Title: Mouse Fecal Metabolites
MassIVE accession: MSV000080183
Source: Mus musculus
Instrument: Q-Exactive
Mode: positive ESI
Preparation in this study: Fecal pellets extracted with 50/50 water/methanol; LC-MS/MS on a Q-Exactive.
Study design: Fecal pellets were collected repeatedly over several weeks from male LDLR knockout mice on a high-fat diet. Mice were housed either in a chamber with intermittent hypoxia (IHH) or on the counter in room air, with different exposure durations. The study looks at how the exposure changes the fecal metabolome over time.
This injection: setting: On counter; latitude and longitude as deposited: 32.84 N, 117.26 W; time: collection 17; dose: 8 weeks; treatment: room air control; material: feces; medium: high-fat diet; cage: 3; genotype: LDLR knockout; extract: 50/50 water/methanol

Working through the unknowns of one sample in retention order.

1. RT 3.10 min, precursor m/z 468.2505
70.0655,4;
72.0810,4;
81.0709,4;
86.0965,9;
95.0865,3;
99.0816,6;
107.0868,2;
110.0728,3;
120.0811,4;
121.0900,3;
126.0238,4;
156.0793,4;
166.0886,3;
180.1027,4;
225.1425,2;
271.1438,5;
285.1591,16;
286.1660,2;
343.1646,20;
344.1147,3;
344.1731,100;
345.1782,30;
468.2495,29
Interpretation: Fragments with one fitting formula: 99.0816 C6H11O+, 86.0965 C5H12N+. No confident formula. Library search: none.

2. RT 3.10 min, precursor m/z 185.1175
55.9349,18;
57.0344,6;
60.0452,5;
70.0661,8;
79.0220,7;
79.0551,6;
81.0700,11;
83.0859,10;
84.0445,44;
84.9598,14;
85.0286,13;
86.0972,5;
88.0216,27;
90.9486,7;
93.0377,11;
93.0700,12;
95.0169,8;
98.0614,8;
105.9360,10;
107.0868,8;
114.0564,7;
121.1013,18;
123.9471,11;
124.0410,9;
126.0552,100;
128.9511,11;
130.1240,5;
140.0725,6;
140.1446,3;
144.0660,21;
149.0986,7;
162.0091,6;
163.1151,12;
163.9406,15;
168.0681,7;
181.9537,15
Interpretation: The ion is C10H17O3+. This scan alone may not settle the call. Some main peaks are unassigned, so the spectrum may be mixed.

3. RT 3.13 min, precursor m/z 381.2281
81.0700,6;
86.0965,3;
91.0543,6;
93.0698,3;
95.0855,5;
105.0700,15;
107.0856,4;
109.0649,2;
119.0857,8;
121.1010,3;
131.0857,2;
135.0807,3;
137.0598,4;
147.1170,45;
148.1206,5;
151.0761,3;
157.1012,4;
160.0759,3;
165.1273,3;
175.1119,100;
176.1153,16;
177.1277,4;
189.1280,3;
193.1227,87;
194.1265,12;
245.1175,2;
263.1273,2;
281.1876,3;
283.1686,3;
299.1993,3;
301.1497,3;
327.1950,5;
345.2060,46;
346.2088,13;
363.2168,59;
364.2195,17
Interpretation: C21H33O6+; most likely C21H32O6 as [M+H]+. No structure assigned. (p = 0.75).
Fragment ions: m/z 81.0700 C6H9+ | m/z 91.0543 C7H7+ | m/z 95.0855 C7H11+ | m/z 105.0700 C8H9+ | m/z 107.0856 C8H11+ | m/z 119.0857 C9H11+ | m/z 147.1170 C11H15+ | m/z 175.1119 C12H15O+ | m/z 193.1227 C12H17O2+ loss of C9H16O4 | m/z 327.1950 C21H27O3+ loss of 3 H2O | m/z 345.2060 C21H29O4+ loss of 2 H2O | m/z 363.2168 C21H31O5+ loss of H2O

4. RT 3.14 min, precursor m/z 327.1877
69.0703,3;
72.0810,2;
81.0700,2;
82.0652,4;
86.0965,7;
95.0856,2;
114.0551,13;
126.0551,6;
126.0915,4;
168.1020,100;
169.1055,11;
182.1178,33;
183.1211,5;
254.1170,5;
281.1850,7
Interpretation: Fragments with one fitting formula: 114.0551 C5H8NO2+, 86.0965 C5H12N+. Ranked ion formulas (unconfirmed): C11H27N4O7+ 0.11. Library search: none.

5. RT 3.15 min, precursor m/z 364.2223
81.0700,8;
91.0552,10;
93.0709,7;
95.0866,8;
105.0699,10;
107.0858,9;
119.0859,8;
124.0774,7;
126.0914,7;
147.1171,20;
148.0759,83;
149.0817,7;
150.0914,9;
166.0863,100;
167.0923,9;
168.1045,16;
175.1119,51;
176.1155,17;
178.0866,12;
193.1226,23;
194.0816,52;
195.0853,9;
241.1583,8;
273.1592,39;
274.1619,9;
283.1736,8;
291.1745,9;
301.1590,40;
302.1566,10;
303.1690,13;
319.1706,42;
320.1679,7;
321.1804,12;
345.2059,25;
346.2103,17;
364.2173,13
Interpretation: Best ion formula, uncertain: C19H30N3O4+. (p = 0.86).
Fragment ions: m/z 81.0700 C6H9+ | m/z 91.0552 C7H7+ | m/z 93.0709 C7H9+ | m/z 95.0866 C7H11+ | m/z 105.0699 C8H9+ | m/z 107.0858 C8H11+ | m/z 119.0859 C9H11+ | m/z 126.0914 C7H12NO+ | m/z 147.1171 C11H15+ | m/z 148.0759 C9H10NO+ | m/z 150.0914 C9H12NO+ | m/z 166.0863 C9H12NO2+ loss of C10H18N2O2 | m/z 175.1119 C12H15O+ loss of C7H15N3O3 | m/z 178.0866 C10H12NO2+ loss of C9H18N2O2 | m/z 193.1226 C12H17O2+ loss of C7H13N3O2 | m/z 194.0816 C10H12NO3+ loss of C9H18N2O | m/z 241.1583 C17H21O+ loss of C2H9N3O3 | m/z 273.1592 C16H21N2O2+ loss of C3H9NO2 | m/z 303.1690 C17H23N2O3+ loss of C2H7NO | m/z 321.1804 C17H25N2O4+ loss of C2H5N | m/z 345.2059 C19H27N3O3+•

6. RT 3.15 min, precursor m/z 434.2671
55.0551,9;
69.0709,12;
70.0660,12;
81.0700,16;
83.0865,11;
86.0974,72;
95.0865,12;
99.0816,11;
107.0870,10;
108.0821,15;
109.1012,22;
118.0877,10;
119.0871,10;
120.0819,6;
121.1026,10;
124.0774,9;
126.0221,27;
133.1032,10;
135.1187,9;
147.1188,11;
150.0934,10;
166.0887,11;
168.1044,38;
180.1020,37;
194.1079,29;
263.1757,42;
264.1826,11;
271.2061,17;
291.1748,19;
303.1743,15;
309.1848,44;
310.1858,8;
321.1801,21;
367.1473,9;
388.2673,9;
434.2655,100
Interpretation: The ion is C23H36N3O5+. This scan alone may not settle the call. (p = 0.91).
Fragment ions: m/z 55.0551 C4H7+ | m/z 69.0709 C5H9+ | m/z 70.0660 C4H8N+ | m/z 81.0700 C6H9+ | m/z 83.0865 C6H11+ | m/z 86.0974 C5H12N+ | m/z 95.0865 C7H11+ | m/z 99.0816 C6H11O+ | m/z 109.1012 C8H13+ | m/z 120.0819 C8H10N+ | m/z 180.1020 C10H14NO2+ | m/z 194.1079 C15H14+• | m/z 263.1757 C15H23N2O2+ loss of C8H13NO3 | m/z 271.2061 C19H27O+ loss of C4H9N3O4 | m/z 291.1748 C21H23O+ loss of C2H13N3O4 | m/z 303.1743 C22H23O+ loss of CH13N3O4 | m/z 309.1848 C21H25O2+ loss of C2H11N3O3 | m/z 321.1801 C17H25N2O4+ loss of C6H11NO | m/z 434.2655 C23H36N3O5+ (precursor)

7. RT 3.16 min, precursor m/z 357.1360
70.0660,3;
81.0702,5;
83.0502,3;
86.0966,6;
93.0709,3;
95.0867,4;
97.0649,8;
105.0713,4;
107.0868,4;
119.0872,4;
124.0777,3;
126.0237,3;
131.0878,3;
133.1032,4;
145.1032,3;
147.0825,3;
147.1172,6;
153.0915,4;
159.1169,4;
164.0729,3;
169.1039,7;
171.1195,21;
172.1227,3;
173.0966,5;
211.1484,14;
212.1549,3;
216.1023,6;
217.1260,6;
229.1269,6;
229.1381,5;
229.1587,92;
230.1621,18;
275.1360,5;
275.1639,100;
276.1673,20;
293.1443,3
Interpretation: Fragments with one fitting formula: 147.1172 C11H15+, 86.0966 C5H12N+. No confident formula. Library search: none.

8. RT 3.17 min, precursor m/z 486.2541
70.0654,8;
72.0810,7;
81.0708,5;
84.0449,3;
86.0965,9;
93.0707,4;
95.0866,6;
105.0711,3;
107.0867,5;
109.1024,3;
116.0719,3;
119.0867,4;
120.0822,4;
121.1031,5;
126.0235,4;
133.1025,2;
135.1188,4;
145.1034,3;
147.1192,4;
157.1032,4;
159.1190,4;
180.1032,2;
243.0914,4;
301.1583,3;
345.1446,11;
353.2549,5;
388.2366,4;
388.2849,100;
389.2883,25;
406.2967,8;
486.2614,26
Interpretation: Fragments with one fitting formula: 107.0867 C8H11+, 95.0866 C7H11+, 86.0965 C5H12N+, 72.0810 C4H10N+, 70.0654 C4H8N+. No confident formula. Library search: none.

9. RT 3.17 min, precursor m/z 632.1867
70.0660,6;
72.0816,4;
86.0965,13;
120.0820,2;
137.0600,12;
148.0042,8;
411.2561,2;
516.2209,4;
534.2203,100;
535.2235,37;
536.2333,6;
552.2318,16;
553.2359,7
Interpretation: Neutral losses: SO3 to 552.2318. Fragments with one fitting formula: 86.0965 C5H12N+, 70.0660 C4H8N+. No confident formula. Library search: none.

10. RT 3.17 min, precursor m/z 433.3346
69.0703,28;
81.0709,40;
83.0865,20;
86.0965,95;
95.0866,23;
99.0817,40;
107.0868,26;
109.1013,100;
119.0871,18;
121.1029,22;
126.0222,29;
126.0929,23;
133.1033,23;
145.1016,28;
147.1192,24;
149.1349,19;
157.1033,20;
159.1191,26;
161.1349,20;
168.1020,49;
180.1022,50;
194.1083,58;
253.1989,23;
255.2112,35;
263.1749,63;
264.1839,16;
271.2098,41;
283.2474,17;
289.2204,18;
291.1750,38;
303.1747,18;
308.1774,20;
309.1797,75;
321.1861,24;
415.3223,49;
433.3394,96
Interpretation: Neutral losses: H2O to 415.3223. Fragments with one fitting formula: 145.1016 C11H13+, 109.1013 C8H13+, 107.0868 C8H11+, 99.0817 C6H11O+, 95.0866 C7H11+, 86.0965 C5H12N+, 83.0865 C6H11+, 81.0709 C6H9+, 69.0703 C5H9+. Often a marker: 86.0965 (leucine or isoleucine immonium); isomers are possible. No confident formula. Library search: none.

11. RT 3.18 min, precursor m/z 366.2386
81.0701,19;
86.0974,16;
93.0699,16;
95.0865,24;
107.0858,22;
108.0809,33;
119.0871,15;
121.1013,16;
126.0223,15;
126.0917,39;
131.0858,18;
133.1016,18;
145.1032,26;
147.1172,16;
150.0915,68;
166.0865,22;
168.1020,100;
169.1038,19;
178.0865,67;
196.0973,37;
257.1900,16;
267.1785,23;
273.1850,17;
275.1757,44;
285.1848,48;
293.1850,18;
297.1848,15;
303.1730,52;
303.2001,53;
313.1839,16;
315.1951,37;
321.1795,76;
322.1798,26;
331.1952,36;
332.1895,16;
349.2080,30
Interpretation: Likely calcium adduct ion: CaC15H38N2O5+. (p = 0.53)

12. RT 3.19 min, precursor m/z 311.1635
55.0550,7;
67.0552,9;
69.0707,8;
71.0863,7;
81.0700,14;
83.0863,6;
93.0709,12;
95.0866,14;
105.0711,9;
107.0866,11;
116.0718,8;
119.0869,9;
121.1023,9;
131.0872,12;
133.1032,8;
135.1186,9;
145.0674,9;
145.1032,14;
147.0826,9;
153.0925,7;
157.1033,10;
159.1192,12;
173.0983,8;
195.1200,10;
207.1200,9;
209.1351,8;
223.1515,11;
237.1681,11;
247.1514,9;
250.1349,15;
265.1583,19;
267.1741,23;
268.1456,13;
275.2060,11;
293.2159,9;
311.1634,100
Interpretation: Best ion formula, uncertain: C20H23O3+. The call may need more than this one scan.

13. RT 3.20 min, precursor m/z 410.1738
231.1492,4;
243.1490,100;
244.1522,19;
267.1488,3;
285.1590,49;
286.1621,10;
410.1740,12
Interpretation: Best ion formula, uncertain: C19H28N3O5S+. (p = 0.58).
Fragment ions: m/z 231.1492 C14H19N2O+ loss of C5H9NO4S | m/z 243.1490 C15H19N2O+ loss of C4H9NO4S | m/z 285.1590 C17H21N2O2+ loss of C2H7NO3S | m/z 410.1740 C19H28N3O5S+ (precursor)

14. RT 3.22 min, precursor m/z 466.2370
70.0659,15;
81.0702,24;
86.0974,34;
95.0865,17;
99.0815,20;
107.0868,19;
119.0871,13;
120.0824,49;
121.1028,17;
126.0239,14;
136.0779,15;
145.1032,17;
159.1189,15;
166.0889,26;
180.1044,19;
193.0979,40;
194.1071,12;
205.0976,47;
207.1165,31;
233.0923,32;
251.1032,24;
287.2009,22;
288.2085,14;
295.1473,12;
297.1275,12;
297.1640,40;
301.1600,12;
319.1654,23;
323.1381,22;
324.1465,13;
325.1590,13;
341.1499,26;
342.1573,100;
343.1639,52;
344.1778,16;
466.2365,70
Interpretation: Fragments with one fitting formula: 107.0868 C8H11+, 99.0815 C6H11O+, 95.0865 C7H11+, 86.0974 C5H12N+, 81.0702 C6H9+, 70.0659 C4H8N+. Often a marker: 86.0974 (leucine or isoleucine immonium); isomers are possible. No confident formula. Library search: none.

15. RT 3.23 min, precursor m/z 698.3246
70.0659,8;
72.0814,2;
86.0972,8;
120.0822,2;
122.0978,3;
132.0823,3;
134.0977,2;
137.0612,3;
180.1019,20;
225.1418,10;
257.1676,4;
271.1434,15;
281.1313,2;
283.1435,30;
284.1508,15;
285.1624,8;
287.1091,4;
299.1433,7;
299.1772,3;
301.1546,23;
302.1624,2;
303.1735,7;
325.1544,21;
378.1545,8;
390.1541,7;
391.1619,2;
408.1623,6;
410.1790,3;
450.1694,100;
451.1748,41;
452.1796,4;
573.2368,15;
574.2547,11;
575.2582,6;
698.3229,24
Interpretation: C35H48N5O8S+; most likely C35H47N5O8S as [M+H]+. No structure assigned. Class: Tetrapyrroles and derivatives. (p = 0.84).
Fragment ions: m/z 70.0659 C4H8N+ | m/z 86.0972 C5H12N+ | m/z 180.1019 C10H14NO2+ | m/z 225.1418 C12H21N2S+ | m/z 257.1676 C13H25N2OS+ | m/z 287.1091 C17H19O2S+ | m/z 408.1623 C24H26NO3S+ | m/z 573.2368 C28H37N4O7S+ loss of C7H11NO | m/z 575.2582 C33H39N2O5S+ loss of C2H9N3O3 | m/z 698.3229 C35H48N5O8S+ (precursor)

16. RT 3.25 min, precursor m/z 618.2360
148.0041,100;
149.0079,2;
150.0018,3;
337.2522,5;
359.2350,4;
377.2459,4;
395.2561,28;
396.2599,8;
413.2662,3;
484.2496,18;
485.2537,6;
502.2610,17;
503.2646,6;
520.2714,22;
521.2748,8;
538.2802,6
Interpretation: [M+Na]+ of C26H45NO10S2; a weak lead is 3-Sulfocholyltaurine, CC(CCC(=O)NCCS(=O)(=O)O)C1CCC2C3C(O)CC4CC(OS(=O)(=O)O)CCC4(C)C3CC(O)C12C or something close to it. Class: Steroids and steroid derivatives. (p = 0.52).
Fragment ions: m/z 520.2714 C26H43NNaO6S+ loss of H2O4S | m/z 538.2802 C26H45NNaO7S+ loss of SO3
Ranked candidates for C26H45NO10S2 [M+Na]+: 3-Sulfocholyltaurine, CC(CCC(=O)NCCS(=O)(=O)O)C1CCC2C3C(O)CC4CC(OS(=O)(=O)O)CCC4(C)C3CC(O)C12C, p=0.14 | CC(CCC(=O)NCCS(=O)(=O)O)C1CCC2C3C(OS(=O)(=O)O)CC4CC(O)CCC4(C)C3CC(O)C12C, p=0.09 | CC(CCC(=O)NCCS(=O)(=O)O)C1CCC2C3C(OS(=O)(=O)O)C(O)C4CC(O)CCC4(C)C3CCC12C, p=0.07 | something else, p=0.70
